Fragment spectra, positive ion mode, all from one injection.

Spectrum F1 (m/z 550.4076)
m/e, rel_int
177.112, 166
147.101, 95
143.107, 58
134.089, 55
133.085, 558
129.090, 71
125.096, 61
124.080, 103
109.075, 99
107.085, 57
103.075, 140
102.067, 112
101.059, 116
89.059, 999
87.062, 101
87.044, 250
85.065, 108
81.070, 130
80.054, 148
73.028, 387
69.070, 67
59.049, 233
Fragments with one fitting formula: 147.101 C7H15O3+, 143.107 C8H15O2+, 129.090 C7H13O2+, 125.096 C8H13O+, 107.085 C8H11+, 103.075 C5H11O2+, 101.059 C5H9O2+, 89.059 C4H9O2+, 87.044 C4H7O2+, 85.065 C5H9O+, 81.070 C6H9+, 73.028 C3H5O2+, 69.070 C5H9+, 59.049 C3H7O+. Commonly read as 89.059 (polyethylene glycol unit), though other structures fit. Observed at 13.4 min.

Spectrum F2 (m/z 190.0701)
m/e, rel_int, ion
180.966, 136, 
179.982, 77, 
173.096, 38, 
167.055, 56, 
163.964, 57, 
163.940, 35, 
163.027, 62, 
162.956, 347, 
153.955, 72, 
145.953, 87, 
145.101, 54, 
144.065, 784, C6H10NO3+ loss of CH2O2
135.945, 104, 
133.101, 64, 
118.966, 261, 
117.958, 75, 
101.963, 42, 
84.959, 51, 
73.065, 133, C4H9O+
73.028, 999, C3H5O2+
59.049, 239, C3H7O+
57.070, 42, C4H9+
Likely formula C7H11NO5 ([M+H]+, ion C7H12NO5+). Observed at 13.5 min.

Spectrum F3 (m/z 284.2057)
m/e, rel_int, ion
262.073, 310, 
244.062, 165, 
239.148, 577, C10H23O6+ loss of C2H7N
207.137, 235, 
195.122, 120, C8H19O5+ loss of C4H11NO
177.112, 126, 
160.976, 139, 
143.106, 165, C8H15O2+
137.096, 127, C9H13O+
133.086, 755, 
125.096, 212, C8H13O+
121.101, 130, C9H13+
109.101, 205, C8H13+
109.065, 121, C7H9O+
95.085, 250, C7H11+
89.059, 999, C4H9O2+
83.085, 126, C6H11+
81.070, 145, C6H9+
73.028, 358, C3H5O2+
71.049, 136, C4H7O+
69.070, 148, C5H9+
57.070, 367, C4H9+
Ion formula probably C12H30NO6+. The call may need more than this one scan. Observed at 14.1 min.
Structure candidates for C12H26O6 [M+NH4]+, most likely first: 3,6,9,12,15-Pentaoxaheptadecan-1-ol, CCOCCOCCOCCOCCOCCO (0.39) | not listed (0.61)

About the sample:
Source: Archangium primigenium
Acquired on: Orbitrap Fusion
Method: Orbitrap Fusion
Data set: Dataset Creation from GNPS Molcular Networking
